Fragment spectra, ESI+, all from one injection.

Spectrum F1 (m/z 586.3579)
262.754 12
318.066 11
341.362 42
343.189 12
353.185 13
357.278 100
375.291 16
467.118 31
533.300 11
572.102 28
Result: Tentative composition C30H52NO10+. A better scan would help confirm this. tR 8.6 min.

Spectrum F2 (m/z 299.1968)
70.921 9
129.066 19 C5H9N2O2+ (C10H18O2 lost)
130.049 56 C5H8NO3+ (C10H19NO lost)
143.023 16
147.076 8 C5H11N2O3+ (C10H16O lost)
153.127 14 C10H17O+ (C5H10N2O3 lost)
262.746 9
281.115 8
281.186 39 C15H25N2O3+ (H2O lost)
282.169 100 C15H24NO4+ (NH3 lost)
Result: Tentative composition C15H27N2O4+. Confidence 0.81. tR 8.6 min.

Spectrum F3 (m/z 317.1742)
128.832 12
128.886 10
143.025 11
147.080 10 C10H11O+ (C9H14O3 lost)
179.070 82 C10H11O3+ (C9H14O lost)
191.070 15 C11H11O3+ (C8H14O lost)
219.101 100 C13H15O3+ (C6H10O lost)
262.754 11
299.164 50 C19H23O3+ (H2O lost)
299.200 38
Result: Likely formula C19H24O4 ([M+H]+, ion C19H25O4+). A better scan would help confirm this. Confidence 0.73. tR 8.6 min.

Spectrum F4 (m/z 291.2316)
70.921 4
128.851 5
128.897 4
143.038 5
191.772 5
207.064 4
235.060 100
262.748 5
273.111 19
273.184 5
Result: Composition C19H31O2+; not identified further. A better scan would help confirm this. Some main peaks are unassigned, so the spectrum may be mixed. tR 8.7 min.

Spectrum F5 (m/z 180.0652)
53.917 10
53.918 10
53.921 11
53.929 15
53.936 20
53.958 12
53.964 8
53.970 10
105.033 100 C7H5O+ (C2H5NO2 lost)
162.054 23 C9H8NO2+ (H2O lost)
Result: [M+H]+ of C9H9NO3; a weak lead is Hippuric acid, O=C(O)CNC(=O)c1ccccc1 or something close to it. Confidence 0.63. tR 8.8 min.

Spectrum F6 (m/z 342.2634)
128.830 5
128.900 3
143.033 7
163.148 18 C12H19+ (C7H17NO4 lost)
181.158 22 C12H21O+ (C7H15NO3 lost)
262.750 4
283.190 100 C16H27O4+ (C3H9N lost)
307.675 5
318.225 3
324.216 5
Result: Composition C19H36NO4+; not identified further. A better scan would help confirm this. Confidence 0.93. tR 8.9 min.

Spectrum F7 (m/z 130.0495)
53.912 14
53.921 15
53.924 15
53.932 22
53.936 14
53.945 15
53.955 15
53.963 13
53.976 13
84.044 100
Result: Composition C5H8NO3+; not identified further. A better scan would help confirm this. Some main peaks are unassigned, so the spectrum may be mixed. tR 9.0 min.

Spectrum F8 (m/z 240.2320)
67.054 11 C5H7+ (C10H23NO lost)
81.070 20 C6H9+ (C9H21NO lost)
83.085 22 C6H11+ (C9H19NO lost)
85.101 9 C6H13+ (C9H17NO lost)
95.085 73 C7H11+ (C8H19NO lost)
109.101 100 C8H13+ (C7H17NO lost)
123.116 20 C9H15+ (C6H15NO lost)
143.025 14
165.164 18 C12H21+ (C3H9NO lost)
183.174 95 C12H23O+ (C3H7N lost)
Result: Tentative composition C15H30NO+. Confidence 0.60. tR 9.2 min.

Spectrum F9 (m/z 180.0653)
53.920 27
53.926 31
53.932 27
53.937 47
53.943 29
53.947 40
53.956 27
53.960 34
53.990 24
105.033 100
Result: Composition C9H10NO3+; not identified further. A better scan would help confirm this. Some main peaks are unassigned, so the spectrum may be mixed. tR 9.6 min.

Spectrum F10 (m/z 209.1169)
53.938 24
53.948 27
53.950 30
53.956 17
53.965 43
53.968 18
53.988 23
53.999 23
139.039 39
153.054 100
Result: Composition C12H17O3+; not identified further. A better scan would help confirm this. Some main peaks are unassigned, so the spectrum may be mixed. tR 9.6 min.

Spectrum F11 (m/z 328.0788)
128.834 5
128.843 5
128.889 7
143.031 7
168.168 4
262.762 6
282.073 100 C14H11F3NO2+ (CH2O2 lost)
318.047 4
318.210 4
318.326 4
Result: [M+H]+ of C15H12F3NO4, probably Fluazifop, CC(Oc1ccc(Oc2ccc(C(F)(F)F)cn2)cc1)C(=O)O. Confidence 0.87. tR 9.7 min.
Possible structures for C15H12F3NO4 [M+H]+ (probability): Fluazifop, CC(Oc1ccc(Oc2ccc(C(F)(F)F)cn2)cc1)C(=O)O (0.87) | other (0.13)

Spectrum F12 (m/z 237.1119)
70.922 8
128.837 11
128.879 10
128.922 10
143.032 15
156.977 6
168.164 6
181.049 9 C9H9O4+ (C4H8 lost)
209.117 100 C12H17O3+ (CO lost)
219.174 7
Result: Tentative composition C13H17O4+. Confidence 0.70. tR 9.7 min.

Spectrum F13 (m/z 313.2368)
95.085 9 C7H11+
109.101 10 C8H13+
123.116 10 C9H15+ (C9H18O4 lost)
128.855 6
137.132 10 C10H17+ (C8H16O4 lost)
143.035 7
191.768 7
211.205 100 C14H27O+ (C4H6O3 lost)
229.216 7 C14H29O2+ (C4H4O2 lost)
262.759 8
Result: Likely formula C18H32O4 ([M+H]+, ion C18H33O4+). Confidence 0.75. tR 9.7 min.

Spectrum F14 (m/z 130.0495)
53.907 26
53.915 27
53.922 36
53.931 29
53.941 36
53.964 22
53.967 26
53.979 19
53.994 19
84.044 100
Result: Likely formula C5H7NO3 ([M+H]+, ion C5H8NO3+). Some main peaks are unassigned, so the spectrum may be mixed. tR 9.9 min.

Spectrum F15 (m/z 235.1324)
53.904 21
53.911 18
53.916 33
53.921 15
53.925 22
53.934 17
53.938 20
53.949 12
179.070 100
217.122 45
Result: Likely formula C14H18O3 ([M+H]+, ion C14H19O3+). Some main peaks are unassigned, so the spectrum may be mixed. tR 9.9 min.

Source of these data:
Organism or sample type: Homo sapiens
MS platform: LTQ Orbitrap
Treatment: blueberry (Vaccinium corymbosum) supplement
Method: positive ionization, DDA, LTQ Orbitrap
Material: urine
Time: 0 min
Project: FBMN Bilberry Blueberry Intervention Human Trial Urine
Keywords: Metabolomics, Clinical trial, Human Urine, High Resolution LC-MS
